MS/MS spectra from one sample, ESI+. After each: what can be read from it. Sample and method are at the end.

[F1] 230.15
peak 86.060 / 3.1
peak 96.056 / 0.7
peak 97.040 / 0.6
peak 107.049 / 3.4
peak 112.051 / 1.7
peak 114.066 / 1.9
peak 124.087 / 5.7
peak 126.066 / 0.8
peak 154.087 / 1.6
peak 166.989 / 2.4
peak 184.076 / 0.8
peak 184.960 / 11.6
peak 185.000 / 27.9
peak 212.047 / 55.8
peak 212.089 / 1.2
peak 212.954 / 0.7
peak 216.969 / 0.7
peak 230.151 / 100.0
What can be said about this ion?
By mass alone: 124.087 C6H10N3+, 107.049 C7H7O+, 86.060 C4H8NO+. No confident formula. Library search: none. Elutes at 172 s.

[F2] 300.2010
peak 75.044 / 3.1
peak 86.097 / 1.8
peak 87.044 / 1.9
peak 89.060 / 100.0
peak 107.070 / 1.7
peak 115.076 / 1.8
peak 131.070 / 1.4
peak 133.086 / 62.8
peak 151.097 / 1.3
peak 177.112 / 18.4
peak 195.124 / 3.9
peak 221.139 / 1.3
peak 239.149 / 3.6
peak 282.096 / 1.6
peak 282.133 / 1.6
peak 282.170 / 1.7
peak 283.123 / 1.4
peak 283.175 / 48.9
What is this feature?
By mass alone: 89.060 C4H9O2+. Commonly read as 89.060 (polyethylene glycol unit), though other structures fit. No confident formula. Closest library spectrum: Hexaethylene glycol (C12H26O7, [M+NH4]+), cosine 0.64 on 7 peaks; too weak to name it. Elutes at 172 s.

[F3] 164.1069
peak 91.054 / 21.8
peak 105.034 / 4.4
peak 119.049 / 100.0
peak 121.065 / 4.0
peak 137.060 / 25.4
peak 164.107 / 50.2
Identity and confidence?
By mass alone: 91.054 C7H7+. Commonly read as 91.054 (benzyl or tropylium), though other structures fit. No confident formula. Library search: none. Elutes at 172 s.

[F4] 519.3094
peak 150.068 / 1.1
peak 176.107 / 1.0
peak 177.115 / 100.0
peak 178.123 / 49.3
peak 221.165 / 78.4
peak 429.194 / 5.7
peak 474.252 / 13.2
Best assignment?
No confident formula. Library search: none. Elutes at 173 s.

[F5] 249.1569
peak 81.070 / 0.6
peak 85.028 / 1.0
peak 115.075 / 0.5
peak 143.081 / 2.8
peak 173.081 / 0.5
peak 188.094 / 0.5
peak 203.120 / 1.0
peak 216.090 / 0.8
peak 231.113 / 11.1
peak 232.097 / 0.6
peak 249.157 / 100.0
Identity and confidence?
By mass alone: 143.081 C6H11N2O2+, 85.028 C4H5O2+, 81.070 C6H9+. No confident formula. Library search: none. Elutes at 174 s.

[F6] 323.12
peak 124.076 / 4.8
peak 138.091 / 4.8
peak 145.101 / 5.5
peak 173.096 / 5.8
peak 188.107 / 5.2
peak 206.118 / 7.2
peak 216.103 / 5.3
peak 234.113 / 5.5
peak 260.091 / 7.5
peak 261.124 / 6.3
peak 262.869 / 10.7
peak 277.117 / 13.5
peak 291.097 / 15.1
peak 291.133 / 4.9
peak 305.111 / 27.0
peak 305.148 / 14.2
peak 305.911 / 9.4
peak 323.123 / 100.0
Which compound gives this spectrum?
By mass alone: 145.101 C11H13+, 138.091 C8H12NO+, 124.076 C7H10NO+. No confident formula. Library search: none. Elutes at 174 s.

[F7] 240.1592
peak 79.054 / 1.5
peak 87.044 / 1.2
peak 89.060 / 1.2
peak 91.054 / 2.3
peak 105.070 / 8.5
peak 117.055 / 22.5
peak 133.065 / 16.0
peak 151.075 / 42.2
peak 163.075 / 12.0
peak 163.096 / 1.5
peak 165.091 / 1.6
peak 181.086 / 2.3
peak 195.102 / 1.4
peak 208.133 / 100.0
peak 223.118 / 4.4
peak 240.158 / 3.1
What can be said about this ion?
By mass alone: 117.055 C5H9O3+, 105.070 C8H9+. No confident formula. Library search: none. Elutes at 175 s.

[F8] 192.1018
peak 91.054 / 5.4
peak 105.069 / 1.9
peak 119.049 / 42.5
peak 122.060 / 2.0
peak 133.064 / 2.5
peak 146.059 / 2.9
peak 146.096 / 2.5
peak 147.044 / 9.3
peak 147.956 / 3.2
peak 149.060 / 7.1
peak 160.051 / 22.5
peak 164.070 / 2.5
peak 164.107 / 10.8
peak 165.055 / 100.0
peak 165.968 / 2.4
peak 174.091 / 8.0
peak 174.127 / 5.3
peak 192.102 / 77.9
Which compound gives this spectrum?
By mass alone: 164.107 C10H14NO+, 91.054 C7H7+. No confident formula. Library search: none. Elutes at 175 s.

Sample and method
Source given for the study: environmental samples
Mass spectrometer: Q Exactive
Preparation in this study: Dissolved organic matter extracted by solid phase extraction (PPL); untargeted LC-MS/MS on a Q Exactive.
Setting: coral reef incubation experiment
Extract: solid phase extraction PPL
Material: coral reef dissolved organic matter (PPL extract)
Project: Coral reef DOM - REACTOME Hawaii 2017
Tags: Coral, Incubation, Marine DOM
